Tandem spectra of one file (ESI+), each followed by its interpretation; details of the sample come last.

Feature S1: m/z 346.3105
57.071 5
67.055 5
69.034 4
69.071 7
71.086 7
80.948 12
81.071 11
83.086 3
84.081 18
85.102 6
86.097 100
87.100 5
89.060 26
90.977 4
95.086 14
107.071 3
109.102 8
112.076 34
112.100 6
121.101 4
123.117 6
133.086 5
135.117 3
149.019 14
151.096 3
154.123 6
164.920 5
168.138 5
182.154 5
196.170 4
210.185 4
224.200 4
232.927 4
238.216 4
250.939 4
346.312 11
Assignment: A weak lead: FA 18:3 amide of piperidine, C23H39NO, [M+H]+. Confidence 0.58. RT 5.4 min.
Peaks:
346.312: precursor
182.154: C11H20NO+
168.138: C10H18NO+
154.123: C9H16NO+
121.101: C9H13+
112.076: C6H10NO+
109.102: C8H13+
95.086: C7H11+
86.097: C5H12N+
85.102: C6H13+
84.081: C5H10N+
81.071: C6H9+
71.086: C5H11+
69.071: C5H9+
69.034: C4H5O+
67.055: C5H7+
57.071: C4H9+

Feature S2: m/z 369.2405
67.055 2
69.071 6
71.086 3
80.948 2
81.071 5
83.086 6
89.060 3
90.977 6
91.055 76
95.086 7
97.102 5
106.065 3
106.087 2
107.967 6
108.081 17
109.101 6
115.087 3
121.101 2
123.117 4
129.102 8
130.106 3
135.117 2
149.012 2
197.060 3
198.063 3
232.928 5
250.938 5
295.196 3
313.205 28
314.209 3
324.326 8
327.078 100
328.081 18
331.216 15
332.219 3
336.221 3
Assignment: Low-mass fragments fit 129.102 C6H13N2O+, 109.101 C8H13+, 108.081 C7H10N+, 97.102 C7H13+, 95.086 C7H11+, 91.055 C7H7+, 83.086 C6H11+, 69.071 C5H9+. Commonly read as 91.055 (benzyl or tropylium), though other structures fit. No confident formula. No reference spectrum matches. RT 5.4 min.

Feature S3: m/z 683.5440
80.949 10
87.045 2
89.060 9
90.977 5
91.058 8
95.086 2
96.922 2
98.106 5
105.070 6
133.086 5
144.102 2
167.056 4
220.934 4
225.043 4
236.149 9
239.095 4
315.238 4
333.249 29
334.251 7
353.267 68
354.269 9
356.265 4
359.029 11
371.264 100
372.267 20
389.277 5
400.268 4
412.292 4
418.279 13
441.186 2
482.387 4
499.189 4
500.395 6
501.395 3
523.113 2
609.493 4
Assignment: Ion formula C38H76NaO8+; adduct and structure open. Some main peaks are unassigned, so the spectrum may be mixed. RT 5.4 min.

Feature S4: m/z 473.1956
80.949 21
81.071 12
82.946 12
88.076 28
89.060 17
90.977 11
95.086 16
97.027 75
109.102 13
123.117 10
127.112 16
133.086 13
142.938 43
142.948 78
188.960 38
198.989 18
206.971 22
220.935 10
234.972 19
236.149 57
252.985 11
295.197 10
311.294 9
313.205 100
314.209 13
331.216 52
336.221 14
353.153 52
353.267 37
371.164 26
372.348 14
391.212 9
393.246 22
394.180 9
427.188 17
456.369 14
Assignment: Low-mass fragments fit 133.086 C6H13O3+, 127.112 C8H15O+, 109.102 C8H13+, 95.086 C7H11+, 89.060 C4H9O2+, 88.076 C4H10NO+, 81.071 C6H9+. Commonly read as 89.060 (polyethylene glycol unit), though other structures fit. No confident formula. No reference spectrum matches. RT 5.4 min.

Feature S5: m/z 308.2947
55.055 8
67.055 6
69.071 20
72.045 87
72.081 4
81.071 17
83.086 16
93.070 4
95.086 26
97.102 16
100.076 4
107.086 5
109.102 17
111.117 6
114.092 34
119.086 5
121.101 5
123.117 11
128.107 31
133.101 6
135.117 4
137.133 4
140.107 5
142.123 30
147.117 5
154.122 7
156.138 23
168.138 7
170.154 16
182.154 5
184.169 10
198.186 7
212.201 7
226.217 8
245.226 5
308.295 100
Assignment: A weak lead: FA 18:2 amide of dimethylamine, C20H37NO, [M+H]+. Confidence 0.61. RT 5.4 min.
Peaks:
308.295: precursor
245.226: C18H29+ (loss of C2H9NO)
226.217: C14H28NO+ (loss of C6H10)
212.201: C13H26NO+ (loss of C7H12)
198.186: C12H24NO+
184.169: C11H22NO+
182.154: C11H20NO+
170.154: C10H20NO+
168.138: C10H18NO+
156.138: C9H18NO+
154.122: C9H16NO+
147.117: C11H15+
142.123: C8H16NO+
140.107: C8H14NO+
137.133: C10H17+
135.117: C10H15+
133.101: C10H13+
128.107: C7H14NO+
121.101: C9H13+
119.086: C9H11+
114.092: C6H12NO+
111.117: C8H15+
109.102: C8H13+
107.086: C8H11+
100.076: C5H10NO+
97.102: C7H13+
95.086: C7H11+
93.070: C7H9+
83.086: C6H11+
81.071: C6H9+
72.081: C4H10N+
72.045: C3H6NO+
69.071: C5H9+
67.055: C5H7+
55.055: C4H7+

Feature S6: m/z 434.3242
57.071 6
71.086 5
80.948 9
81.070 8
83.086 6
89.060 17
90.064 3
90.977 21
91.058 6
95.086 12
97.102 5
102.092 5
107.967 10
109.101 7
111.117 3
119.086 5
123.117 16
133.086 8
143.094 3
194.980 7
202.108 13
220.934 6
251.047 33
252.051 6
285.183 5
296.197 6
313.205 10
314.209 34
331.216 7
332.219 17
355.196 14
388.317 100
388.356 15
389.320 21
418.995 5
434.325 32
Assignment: Low-mass fragments fit 133.086 C6H13O3+, 109.101 C8H13+, 102.092 C5H12NO+, 97.102 C7H13+, 95.086 C7H11+, 89.060 C4H9O2+, 83.086 C6H11+, 81.070 C6H9+. Commonly read as 89.060 (polyethylene glycol unit), though other structures fit. No confident formula. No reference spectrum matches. RT 5.4 min.

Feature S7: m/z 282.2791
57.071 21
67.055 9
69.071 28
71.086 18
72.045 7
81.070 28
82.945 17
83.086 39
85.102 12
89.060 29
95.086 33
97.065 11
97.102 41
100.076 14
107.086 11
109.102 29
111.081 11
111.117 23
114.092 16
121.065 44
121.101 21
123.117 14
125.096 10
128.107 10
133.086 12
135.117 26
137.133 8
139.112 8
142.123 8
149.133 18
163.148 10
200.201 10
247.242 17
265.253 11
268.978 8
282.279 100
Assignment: Ion formula C18H36NO+; adduct and structure open. Confidence 0.97. RT 5.4 min.
Peaks:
282.279: precursor
265.253: C18H33O+ (loss of NH3)
247.242: C18H31+ (loss of H2O + NH3)
200.201: C12H26NO+ (loss of C6H10)
149.133: C11H17+
142.123: C8H16NO+
139.112: C9H15O+
137.133: C10H17+
135.117: C10H15+
128.107: C7H14NO+
125.096: C8H13O+
121.101: C9H13+
114.092: C6H12NO+
111.117: C8H15+
111.081: C7H11O+
109.102: C8H13+
107.086: C8H11+
100.076: C5H10NO+
97.102: C7H13+
97.065: C6H9O+
95.086: C7H11+
85.102: C6H13+
83.086: C6H11+
81.070: C6H9+
72.045: C3H6NO+
71.086: C5H11+
69.071: C5H9+
67.055: C5H7+
57.071: C4H9+

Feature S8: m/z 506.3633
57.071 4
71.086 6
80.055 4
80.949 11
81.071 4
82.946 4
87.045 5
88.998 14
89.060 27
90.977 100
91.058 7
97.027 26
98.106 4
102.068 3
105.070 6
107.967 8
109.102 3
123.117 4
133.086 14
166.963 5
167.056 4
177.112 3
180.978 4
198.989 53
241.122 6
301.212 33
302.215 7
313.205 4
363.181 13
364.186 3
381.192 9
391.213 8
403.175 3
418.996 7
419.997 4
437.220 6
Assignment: Low-mass fragments fit 133.086 C6H13O3+, 105.070 C8H9+, 89.060 C4H9O2+. Commonly read as 89.060 (polyethylene glycol unit), though other structures fit. No confident formula. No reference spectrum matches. RT 5.4 min.

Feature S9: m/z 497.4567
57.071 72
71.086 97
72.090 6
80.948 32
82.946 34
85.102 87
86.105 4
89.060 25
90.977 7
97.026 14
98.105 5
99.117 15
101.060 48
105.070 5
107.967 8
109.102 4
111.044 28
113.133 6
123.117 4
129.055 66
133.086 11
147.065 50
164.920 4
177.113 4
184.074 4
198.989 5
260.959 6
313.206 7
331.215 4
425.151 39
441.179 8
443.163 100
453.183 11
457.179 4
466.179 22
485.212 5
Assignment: Low-mass fragments fit 133.086 C6H13O3+, 129.055 C6H9O3+, 113.133 C8H17+, 111.044 C6H7O2+, 101.060 C5H9O2+, 99.117 C7H15+, 89.060 C4H9O2+, 85.102 C6H13+, 71.086 C5H11+. Commonly read as 89.060 (polyethylene glycol unit), though other structures fit. No confident formula. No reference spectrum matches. RT 5.4 min.

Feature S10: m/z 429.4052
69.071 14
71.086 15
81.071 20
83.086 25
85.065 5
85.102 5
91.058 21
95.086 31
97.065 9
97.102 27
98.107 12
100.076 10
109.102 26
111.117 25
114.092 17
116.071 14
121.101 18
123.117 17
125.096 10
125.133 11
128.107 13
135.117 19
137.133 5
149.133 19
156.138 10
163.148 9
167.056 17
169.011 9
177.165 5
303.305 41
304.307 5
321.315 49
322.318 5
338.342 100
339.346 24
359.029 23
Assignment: Best ion formula, uncertain: C25H53N2O3+. This scan alone may not settle the call. Confidence 0.74. RT 5.5 min.
Peaks:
321.315: C22H41O+
303.305: C22H39+
177.165: C13H21+
163.148: C12H19+
156.138: C9H18NO+
149.133: C11H17+
137.133: C10H17+
135.117: C10H15+
128.107: C7H14NO+
125.133: C9H17+
125.096: C8H13O+
121.101: C9H13+
116.071: C5H10NO2+
114.092: C6H12NO+
111.117: C8H15+
109.102: C8H13+
100.076: C5H10NO+
97.102: C7H13+
97.065: C6H9O+
95.086: C7H11+
85.102: C6H13+
85.065: C5H9O+
83.086: C6H11+
81.071: C6H9+
71.086: C5H11+
69.071: C5H9+

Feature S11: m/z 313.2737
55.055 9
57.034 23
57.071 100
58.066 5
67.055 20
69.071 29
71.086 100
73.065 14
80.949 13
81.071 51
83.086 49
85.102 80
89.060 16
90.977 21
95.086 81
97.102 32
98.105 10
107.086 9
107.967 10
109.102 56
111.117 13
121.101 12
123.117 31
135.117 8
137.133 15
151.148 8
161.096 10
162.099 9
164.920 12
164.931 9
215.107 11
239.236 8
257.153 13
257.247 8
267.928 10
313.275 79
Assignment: Likely the lipid MG 16:0 (C19H38O4, [M+H-H2O]+). Confidence 0.89. RT 5.5 min.
Peaks:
313.275: precursor
257.247: C16H33O2+ (loss of C3H4O)
151.148: C11H19+
137.133: C10H17+
135.117: C10H15+
121.101: C9H13+
111.117: C8H15+
109.102: C8H13+
107.086: C8H11+
97.102: C7H13+
95.086: C7H11+
85.102: C6H13+
83.086: C6H11+
81.071: C6H9+
73.065: C4H9O+
71.086: C5H11+
69.071: C5H9+
67.055: C5H7+
57.071: C4H9+
57.034: C3H5O+
55.055: C4H7+

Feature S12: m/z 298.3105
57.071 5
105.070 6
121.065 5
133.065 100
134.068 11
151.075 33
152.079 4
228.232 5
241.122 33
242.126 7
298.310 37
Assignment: Best ion formula, uncertain: C19H40NO+. RT 5.5 min.

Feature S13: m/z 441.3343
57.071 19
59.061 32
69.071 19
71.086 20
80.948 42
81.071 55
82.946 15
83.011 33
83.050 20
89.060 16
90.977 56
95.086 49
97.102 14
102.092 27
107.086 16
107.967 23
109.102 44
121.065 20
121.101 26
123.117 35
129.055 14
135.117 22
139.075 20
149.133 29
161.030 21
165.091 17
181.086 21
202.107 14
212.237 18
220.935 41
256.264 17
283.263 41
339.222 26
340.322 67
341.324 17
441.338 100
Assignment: Low-mass fragments fit 149.133 C11H17+, 129.055 C6H9O3+, 121.101 C9H13+, 121.065 C8H9O+, 109.102 C8H13+, 107.086 C8H11+, 102.092 C5H12NO+, 97.102 C7H13+, 95.086 C7H11+, 89.060 C4H9O2+, 83.050 C5H7O+, 81.071 C6H9+, 71.086 C5H11+, 69.071 C5H9+. Commonly read as 89.060 (polyethylene glycol unit), though other structures fit. No confident formula. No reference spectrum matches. RT 5.5 min.

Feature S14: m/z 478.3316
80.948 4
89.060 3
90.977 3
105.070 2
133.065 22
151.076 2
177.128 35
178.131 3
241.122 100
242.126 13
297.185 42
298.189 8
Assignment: Tentatively Cc1cc(Cc2cc(C)cc(C(C)(C)C)c2O)c(O)c(Cc2cc(C)cc(C(C)(C)C)c2O)c1 or a related isomer (C31H40O3, [M+NH4]+). Confidence 0.51. RT 5.5 min.
Peaks:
297.185: C20H25O2+
241.122: C16H17O2+
177.128: C12H17O+
133.065: C9H9O+
Candidates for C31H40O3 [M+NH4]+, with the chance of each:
Cc1cc(Cc2cc(C)cc(C(C)(C)C)c2O)c(O)c(Cc2cc(C)cc(C(C)(C)C)c2O)c1 0.28
Cc1cc(Cc2cc(C)c(O)c(C(C)(C)C)c2)c(O)c(Cc2cc(C)c(O)c(C(C)(C)C)c2)c1 (in silico) 0.06
not listed 0.66

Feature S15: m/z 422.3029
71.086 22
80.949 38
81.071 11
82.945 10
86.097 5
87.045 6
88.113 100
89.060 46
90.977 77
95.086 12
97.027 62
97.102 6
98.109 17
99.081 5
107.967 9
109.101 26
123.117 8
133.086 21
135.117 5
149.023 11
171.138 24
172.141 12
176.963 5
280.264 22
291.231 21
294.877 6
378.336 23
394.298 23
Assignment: Best ion formula, uncertain: C23H45KNO3+. This ion alone may not settle the call. Confidence 0.88. RT 5.5 min.
Peaks:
280.264: C18H34NO+
171.138: C10H19O2+
135.117: C10H15+
109.101: C8H13+
99.081: C6H11O+
97.102: C7H13+
95.086: C7H11+
88.113: C5H14N+
87.045: C4H7O2+
86.097: C5H12N+
81.071: C6H9+
71.086: C5H11+

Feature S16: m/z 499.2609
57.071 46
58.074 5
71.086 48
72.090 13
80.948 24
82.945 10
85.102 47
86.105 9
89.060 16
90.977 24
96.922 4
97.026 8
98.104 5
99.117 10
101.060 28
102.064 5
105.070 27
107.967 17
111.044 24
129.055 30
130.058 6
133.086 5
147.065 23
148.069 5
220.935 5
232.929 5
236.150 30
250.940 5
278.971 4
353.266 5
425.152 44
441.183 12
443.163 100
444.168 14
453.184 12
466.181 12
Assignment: Ion formula C31H40KO3+; adduct and structure open. This ion alone may not settle the call. Some main peaks are unassigned, so the spectrum may be mixed. RT 5.5 min.

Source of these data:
Source: Mus musculus
Acquired on: Q Exactive Plus
This injection: treatment: acetamiprid; strain: Neuro-2a; material: cells
Title: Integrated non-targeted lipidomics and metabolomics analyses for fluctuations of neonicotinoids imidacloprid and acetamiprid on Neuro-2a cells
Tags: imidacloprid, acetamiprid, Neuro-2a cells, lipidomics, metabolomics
